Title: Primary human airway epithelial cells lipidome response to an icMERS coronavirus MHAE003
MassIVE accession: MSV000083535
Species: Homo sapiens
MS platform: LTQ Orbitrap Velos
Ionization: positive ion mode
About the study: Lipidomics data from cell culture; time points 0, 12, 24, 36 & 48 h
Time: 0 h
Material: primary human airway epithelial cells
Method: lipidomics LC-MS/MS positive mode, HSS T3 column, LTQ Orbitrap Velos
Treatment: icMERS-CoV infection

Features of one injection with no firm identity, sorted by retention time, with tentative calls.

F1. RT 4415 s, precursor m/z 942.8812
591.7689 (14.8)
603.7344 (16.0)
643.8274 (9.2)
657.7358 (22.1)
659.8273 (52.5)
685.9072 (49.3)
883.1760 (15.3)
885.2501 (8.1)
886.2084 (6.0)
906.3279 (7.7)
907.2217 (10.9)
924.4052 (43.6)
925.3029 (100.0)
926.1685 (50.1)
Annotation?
Ion formula probably C61H116NO5+. This scan alone may not settle the call. Some main peaks are unassigned, so the spectrum may be mixed.

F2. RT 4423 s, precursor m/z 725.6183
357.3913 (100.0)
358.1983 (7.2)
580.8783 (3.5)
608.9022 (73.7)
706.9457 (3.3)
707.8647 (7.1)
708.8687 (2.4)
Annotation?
Composition C49H82NaO2+; not identified further. This scan alone may not settle the call. Some main peaks are unassigned, so the spectrum may be mixed.

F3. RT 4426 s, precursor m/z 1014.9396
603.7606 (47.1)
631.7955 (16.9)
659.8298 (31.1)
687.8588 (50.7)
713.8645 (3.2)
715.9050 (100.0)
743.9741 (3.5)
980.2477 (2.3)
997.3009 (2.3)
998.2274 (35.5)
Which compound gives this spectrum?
Composition C65H124NO6+; not identified further. This scan alone may not settle the call.

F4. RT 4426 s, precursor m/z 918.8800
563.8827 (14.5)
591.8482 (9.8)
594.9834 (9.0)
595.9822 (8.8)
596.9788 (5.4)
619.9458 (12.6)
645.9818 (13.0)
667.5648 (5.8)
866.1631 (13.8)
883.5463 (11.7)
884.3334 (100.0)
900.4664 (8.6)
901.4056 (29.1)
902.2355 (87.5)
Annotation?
Ion formula probably C59H116NO5+. This scan alone may not settle the call. Some main peaks are unassigned, so the spectrum may be mixed.

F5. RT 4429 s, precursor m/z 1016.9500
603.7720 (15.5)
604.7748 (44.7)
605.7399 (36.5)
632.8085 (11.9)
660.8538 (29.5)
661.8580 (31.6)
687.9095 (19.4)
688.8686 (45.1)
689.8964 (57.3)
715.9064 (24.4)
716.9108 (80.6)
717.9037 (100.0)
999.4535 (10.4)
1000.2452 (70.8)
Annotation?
Ion formula probably C65H124NO6+. The selected precursor is its M+2 isotope peak.

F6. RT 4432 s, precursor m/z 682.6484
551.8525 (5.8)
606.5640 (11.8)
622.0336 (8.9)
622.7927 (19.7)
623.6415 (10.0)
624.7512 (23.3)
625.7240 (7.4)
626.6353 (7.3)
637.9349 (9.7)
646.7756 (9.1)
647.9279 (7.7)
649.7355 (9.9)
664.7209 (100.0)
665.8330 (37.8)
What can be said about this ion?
Likely inorganic or metal-containing ion. Estimated probability 0.65.

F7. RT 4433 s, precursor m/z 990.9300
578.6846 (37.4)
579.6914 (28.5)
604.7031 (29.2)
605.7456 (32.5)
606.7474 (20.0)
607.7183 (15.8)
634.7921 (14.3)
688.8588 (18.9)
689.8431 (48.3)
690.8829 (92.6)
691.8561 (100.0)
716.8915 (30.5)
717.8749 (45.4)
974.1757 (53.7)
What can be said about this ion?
Ion formula probably C63H122NO6+. The selected precursor is its M+2 isotope peak.

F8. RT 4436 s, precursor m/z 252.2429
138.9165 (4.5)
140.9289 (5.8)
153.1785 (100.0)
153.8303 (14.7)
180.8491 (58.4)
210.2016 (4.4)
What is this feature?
Composition C15H30N3+; not identified further. This scan alone may not settle the call. Some main peaks are unassigned, so the spectrum may be mixed.

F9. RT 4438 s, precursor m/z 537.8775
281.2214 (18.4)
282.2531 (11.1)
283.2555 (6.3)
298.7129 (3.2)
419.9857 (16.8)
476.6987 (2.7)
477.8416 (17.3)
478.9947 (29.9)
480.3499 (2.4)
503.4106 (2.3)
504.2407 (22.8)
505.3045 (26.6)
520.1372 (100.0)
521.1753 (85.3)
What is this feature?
Likely inorganic or metal-containing ion. This scan alone may not settle the call. Estimated probability 0.78.

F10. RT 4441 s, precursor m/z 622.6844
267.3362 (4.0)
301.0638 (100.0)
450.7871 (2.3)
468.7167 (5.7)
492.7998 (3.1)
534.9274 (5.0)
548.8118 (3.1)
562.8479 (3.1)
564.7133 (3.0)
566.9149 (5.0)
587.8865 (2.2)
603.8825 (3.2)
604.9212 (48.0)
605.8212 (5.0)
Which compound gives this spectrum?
Ion formula probably C42H88NO+.

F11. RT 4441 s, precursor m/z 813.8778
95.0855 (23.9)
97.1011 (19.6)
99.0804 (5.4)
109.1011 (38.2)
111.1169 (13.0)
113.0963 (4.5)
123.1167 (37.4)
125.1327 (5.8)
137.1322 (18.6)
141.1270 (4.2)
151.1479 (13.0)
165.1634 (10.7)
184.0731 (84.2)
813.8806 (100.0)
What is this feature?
By mass alone: 165.1634 C12H21+, 151.1479 C11H19+, 137.1322 C10H17+, 125.1327 C9H17+, 123.1167 C9H15+, 113.0963 C7H13O+, 111.1169 C8H15+, 109.1011 C8H13+, 97.1011 C7H13+, 95.0855 C7H11+. No confident formula. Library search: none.

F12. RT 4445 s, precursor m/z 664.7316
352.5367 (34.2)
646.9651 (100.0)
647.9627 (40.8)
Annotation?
Likely inorganic or metal-containing ion. This scan alone may not settle the call. Estimated probability 0.78.

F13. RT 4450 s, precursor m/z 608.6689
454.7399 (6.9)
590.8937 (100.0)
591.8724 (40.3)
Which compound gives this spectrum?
Ion formula probably C41H86NO+.

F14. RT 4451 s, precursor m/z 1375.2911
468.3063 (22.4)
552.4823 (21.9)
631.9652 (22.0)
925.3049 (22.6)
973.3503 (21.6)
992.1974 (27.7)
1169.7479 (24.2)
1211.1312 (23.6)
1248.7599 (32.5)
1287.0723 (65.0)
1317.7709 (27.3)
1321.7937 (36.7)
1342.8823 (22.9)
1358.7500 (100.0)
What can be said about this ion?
Ion formula probably C94H168NO4+. Another ion of the same compound would help confirm this. Some main peaks are unassigned, so the spectrum may be mixed.

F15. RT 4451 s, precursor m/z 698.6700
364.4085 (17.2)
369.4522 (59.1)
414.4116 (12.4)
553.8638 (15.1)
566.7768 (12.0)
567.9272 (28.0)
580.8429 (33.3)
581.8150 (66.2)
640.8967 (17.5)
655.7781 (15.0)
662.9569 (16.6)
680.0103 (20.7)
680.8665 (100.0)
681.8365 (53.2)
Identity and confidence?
Likely inorganic or metal-containing ion. Estimated probability 0.65.

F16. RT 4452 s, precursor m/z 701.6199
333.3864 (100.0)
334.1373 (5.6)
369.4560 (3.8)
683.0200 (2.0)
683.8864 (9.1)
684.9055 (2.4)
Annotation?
Ion formula probably C47H82NaO2+. Another ion of the same compound would help confirm this. Some main peaks are unassigned, so the spectrum may be mixed.

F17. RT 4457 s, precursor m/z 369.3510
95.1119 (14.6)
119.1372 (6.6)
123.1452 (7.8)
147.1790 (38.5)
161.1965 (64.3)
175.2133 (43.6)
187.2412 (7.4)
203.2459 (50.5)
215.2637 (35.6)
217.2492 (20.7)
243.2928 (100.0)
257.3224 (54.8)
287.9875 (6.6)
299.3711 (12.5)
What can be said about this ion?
Composition C27H45+; not identified further. This scan alone may not settle the call. Some main peaks are unassigned, so the spectrum may be mixed.

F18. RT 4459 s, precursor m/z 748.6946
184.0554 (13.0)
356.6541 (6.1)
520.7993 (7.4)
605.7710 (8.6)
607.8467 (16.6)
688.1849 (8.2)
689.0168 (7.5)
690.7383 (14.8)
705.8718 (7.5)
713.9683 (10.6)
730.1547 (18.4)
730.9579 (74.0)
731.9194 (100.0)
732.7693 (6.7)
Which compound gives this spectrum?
Ion formula probably C51H90NO2+. This scan alone may not settle the call.

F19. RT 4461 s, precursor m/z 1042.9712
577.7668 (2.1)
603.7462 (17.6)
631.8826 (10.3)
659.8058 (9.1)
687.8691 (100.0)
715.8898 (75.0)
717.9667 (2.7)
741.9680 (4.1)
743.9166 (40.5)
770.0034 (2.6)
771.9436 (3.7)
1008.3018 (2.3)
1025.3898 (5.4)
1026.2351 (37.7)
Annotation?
Ion formula probably C67H128NO6+.

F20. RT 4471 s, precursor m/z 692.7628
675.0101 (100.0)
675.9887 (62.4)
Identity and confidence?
Likely inorganic or metal-containing ion. This scan alone may not settle the call. Estimated probability 0.78.

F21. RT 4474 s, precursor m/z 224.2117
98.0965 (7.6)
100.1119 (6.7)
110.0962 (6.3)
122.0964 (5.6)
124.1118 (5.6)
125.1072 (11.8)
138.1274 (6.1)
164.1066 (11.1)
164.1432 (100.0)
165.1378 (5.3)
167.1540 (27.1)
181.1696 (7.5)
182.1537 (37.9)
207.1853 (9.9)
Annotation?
Likely formula C13H25N3 ([M+H]+, ion C13H26N3+). Estimated probability 0.87.
Candidates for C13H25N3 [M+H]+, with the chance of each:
- CC(C)C1N2CC3(C)CN1CC(C)(C2)C3N 11%
- none of these 89%
Fragment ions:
- 207.1853 C13H23N2+ loss of NH3
- 181.1696 C11H21N2+ loss of C2H5N
- 167.1540 C10H19N2+ loss of C3H7N
- 165.1378 C10H17N2+ loss of C3H9N
- 164.1432 C11H18N+ loss of C2H8N2
- 138.1274 C9H16N+ loss of C4H10N2
- 125.1072 C7H13N2+ loss of C6H13N
- 124.1118 C8H14N+
- 122.0964 C8H12N+
- 110.0962 C7H12N+
- 100.1119 C6H14N+
- 98.0965 C6H12N+

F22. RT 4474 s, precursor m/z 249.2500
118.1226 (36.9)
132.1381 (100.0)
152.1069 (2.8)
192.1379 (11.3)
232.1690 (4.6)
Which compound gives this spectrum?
No confident formula. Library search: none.

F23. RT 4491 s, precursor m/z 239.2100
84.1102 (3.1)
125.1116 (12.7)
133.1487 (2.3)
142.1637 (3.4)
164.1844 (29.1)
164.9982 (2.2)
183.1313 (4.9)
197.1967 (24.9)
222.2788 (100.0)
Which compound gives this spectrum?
Composition C14H27N2O+; not identified further. This scan alone may not settle the call. Some main peaks are unassigned, so the spectrum may be mixed.

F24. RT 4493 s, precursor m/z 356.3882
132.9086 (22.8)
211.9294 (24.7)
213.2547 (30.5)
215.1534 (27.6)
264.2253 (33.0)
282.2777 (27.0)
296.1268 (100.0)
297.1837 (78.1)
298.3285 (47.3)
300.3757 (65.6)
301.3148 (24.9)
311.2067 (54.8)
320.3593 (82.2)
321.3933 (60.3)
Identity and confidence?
Ion formula probably C23H50NO+. This scan alone may not settle the call. Some main peaks are unassigned, so the spectrum may be mixed.

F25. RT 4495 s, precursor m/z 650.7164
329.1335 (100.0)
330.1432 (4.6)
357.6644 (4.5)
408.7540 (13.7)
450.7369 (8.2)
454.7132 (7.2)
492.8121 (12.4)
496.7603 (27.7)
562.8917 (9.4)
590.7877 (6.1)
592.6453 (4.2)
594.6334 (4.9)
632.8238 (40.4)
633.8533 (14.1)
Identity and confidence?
Likely inorganic or metal-containing ion. Estimated probability 0.65.

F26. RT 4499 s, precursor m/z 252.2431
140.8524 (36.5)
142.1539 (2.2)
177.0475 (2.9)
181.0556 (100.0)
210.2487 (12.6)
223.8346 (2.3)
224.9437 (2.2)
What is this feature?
Composition C15H30N3+; not identified further. This scan alone may not settle the call. Some main peaks are unassigned, so the spectrum may be mixed.

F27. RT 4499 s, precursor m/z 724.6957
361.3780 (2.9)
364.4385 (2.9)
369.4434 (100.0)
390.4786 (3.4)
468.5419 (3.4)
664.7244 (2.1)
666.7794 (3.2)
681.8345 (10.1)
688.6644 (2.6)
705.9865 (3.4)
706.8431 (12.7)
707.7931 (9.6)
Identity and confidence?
Ion formula probably C49H90NO2+. This scan alone may not settle the call. Some main peaks are unassigned, so the spectrum may be mixed.

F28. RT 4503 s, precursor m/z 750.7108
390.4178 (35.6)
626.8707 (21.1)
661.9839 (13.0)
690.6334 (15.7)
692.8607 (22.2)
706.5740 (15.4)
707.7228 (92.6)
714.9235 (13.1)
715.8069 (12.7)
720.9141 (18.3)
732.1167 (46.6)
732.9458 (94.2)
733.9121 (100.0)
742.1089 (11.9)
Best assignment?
Ion formula probably C51H92NO2+.

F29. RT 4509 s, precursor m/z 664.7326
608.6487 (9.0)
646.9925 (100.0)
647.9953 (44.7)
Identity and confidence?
Likely inorganic or metal-containing ion. This scan alone may not settle the call. Estimated probability 0.78.
